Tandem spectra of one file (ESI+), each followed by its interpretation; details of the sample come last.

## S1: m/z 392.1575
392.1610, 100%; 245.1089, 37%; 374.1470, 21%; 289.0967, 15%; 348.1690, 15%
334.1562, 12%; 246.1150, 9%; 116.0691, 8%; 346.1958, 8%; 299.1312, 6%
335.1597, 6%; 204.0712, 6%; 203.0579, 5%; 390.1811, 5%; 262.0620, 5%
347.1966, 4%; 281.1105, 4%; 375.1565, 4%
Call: Precursor loses H2O to 374.1470, CO2 to 348.1690. Low-mass fragments fit 116.0691 C5H10NO2+. Eluted at 175 s.

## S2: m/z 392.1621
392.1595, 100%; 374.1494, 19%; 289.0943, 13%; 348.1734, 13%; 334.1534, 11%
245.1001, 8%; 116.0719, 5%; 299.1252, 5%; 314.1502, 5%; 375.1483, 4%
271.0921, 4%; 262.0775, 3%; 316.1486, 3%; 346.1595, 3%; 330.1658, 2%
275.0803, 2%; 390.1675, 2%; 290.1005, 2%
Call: Precursor loses H2O to 374.1494, CO2 to 348.1734. Eluted at 176 s.

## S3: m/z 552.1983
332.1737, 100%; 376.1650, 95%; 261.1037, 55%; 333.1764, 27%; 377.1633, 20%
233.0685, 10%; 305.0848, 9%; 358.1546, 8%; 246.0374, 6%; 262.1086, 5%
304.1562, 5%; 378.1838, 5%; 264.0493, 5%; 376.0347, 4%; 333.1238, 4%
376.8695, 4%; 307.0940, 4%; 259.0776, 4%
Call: Tentative composition C25H31FN3O10+. Confidence 0.70. Eluted at 177 s.
Annotated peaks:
- 261.1037 C14H14FN2O2+
- 333.1238 C17H18FN2O4+
- 376.1650 C19H23FN3O4+
- 377.1633 C23H22FN2O2+
Ranked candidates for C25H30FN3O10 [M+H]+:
- 0.13 CCN1CCN(c2c(F)cc3c(=O)c(C(=O)OC4OC(C(=O)O)C(O)C(O)C4O)cn4c3c2OCC4C)CC1 (in silico)
- 0.87 not listed

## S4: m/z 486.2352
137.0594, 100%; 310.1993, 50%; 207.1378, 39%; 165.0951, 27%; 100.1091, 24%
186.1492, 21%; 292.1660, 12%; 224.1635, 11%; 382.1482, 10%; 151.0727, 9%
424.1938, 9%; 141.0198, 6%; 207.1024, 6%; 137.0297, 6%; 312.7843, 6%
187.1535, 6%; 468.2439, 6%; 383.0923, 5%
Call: Ion C23H36NO10+, likely [M+H]+ of C23H35NO10; structure open. Confidence 0.89. Eluted at 201 s.
Annotated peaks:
- 137.0594 C8H9O2+
- 186.1492 C10H20NO2+
- 207.1378 C13H19O2+
- 224.1635 C13H22NO2+
- 292.1660 C17H24O4+•
- 310.1993 C17H28NO4+
- 382.1482 C18H24NO8+
- 424.1938 C21H30NO8+ loss of C2H6O2

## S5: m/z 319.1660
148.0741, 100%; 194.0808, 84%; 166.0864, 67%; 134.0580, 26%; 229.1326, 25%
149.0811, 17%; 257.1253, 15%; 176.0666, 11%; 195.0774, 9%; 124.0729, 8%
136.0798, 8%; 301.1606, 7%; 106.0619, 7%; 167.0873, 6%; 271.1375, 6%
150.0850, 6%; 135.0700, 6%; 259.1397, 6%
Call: Ion C17H23N2O4+, likely [M+H]+ of C17H22N2O4; structure open. Confidence 0.83. Eluted at 226 s.
Annotated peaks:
- 148.0741 C9H10NO+
- 149.0811 C6H13O4+
- 166.0864 C9H12NO2+
- 194.0808 C10H12NO3+
- 229.1326 C14H17N2O+ loss of C3H6O3
- 257.1253 C15H17N2O2+ loss of C2H6O2

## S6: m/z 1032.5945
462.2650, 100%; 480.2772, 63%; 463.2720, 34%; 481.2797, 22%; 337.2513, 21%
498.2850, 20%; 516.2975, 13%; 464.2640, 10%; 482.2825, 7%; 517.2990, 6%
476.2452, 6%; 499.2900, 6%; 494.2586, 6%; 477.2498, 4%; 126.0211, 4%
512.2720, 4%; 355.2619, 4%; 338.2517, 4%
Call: Tentative composition C52H91N2O14S2+. The selected precursor is its M+1 isotope peak. Confidence 0.89. Eluted at 235 s.

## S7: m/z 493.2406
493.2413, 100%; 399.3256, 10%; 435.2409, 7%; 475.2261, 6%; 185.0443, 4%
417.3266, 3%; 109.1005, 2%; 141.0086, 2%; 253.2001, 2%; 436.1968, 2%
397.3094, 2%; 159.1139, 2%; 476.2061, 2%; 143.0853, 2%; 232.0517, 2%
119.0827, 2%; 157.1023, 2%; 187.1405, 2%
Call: Low-mass fragments fit 143.0853 C11H11+, 109.1005 C8H13+. Eluted at 286 s.

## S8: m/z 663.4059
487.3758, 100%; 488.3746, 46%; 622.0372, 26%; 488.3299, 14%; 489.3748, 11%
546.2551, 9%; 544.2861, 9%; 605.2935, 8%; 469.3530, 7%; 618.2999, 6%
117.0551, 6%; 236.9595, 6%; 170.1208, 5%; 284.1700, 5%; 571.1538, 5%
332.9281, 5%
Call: Tentative composition C35H60NaO10+. Another ion of the same compound would help confirm this. Confidence 0.77. Eluted at 340 s.
Annotated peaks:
- 117.0551 C5H9O3+
- 469.3530 C27H49O6+
- 489.3748 C27H53O7+

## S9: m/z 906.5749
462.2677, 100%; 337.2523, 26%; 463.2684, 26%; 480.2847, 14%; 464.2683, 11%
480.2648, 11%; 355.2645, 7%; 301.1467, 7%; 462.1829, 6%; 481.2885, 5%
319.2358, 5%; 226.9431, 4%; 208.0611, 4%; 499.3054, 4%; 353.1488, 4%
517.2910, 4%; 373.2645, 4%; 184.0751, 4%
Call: [M+H]+ of C50H83NO11S; best candidate, uncertain: CC(CCC(=O)OC1CCC2(C)C(C1)CC(O)C1C2CC(O)C2(C)C(C(C)CCC(=O)NCCS(=O)(=O)O)CCC12)C1CCC2C3C(O)CC4CC(O)CCC4(C)C3CC(O)C12C. Likely class: Steroids and steroid derivatives. Confidence 0.63. Eluted at 409 s.
Annotated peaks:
- 355.2645 C21H39O2S+
- 480.2648 C36H34N+
Ranked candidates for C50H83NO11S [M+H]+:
- 0.63 CC(CCC(=O)OC1CCC2(C)C(C1)CC(O)C1C2CC(O)C2(C)C(C(C)CCC(=O)NCCS(=O)(=O)O)CCC12)C1CCC2C3C(O)CC4CC(O)CCC4(C)C3CC(O)C12C
- 0.12 CC(CCC(=O)NCCS(=O)(=O)OC1CCC2(C)C(C1)CC(O)C1C2CC(O)C2(C)C(C(C)CCC(=O)O)CCC12)C1CCC2C3C(O)CC4CC(O)CCC4(C)C3CC(O)C12C
- 0.25 not listed

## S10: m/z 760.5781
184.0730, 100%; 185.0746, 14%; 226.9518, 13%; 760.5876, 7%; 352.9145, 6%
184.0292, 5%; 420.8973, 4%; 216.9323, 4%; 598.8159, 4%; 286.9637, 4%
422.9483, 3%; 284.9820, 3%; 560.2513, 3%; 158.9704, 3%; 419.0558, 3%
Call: A weak lead: PC 34:1, C42H82NO8P, [M+H]+. A better scan would help confirm this. Confidence 0.69. Eluted at 468 s.
Annotated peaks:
- 184.0730 C5H15NO4P+
- 760.5876 precursor

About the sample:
Source given for the study: animalia
Acquired on: maXis
Preparation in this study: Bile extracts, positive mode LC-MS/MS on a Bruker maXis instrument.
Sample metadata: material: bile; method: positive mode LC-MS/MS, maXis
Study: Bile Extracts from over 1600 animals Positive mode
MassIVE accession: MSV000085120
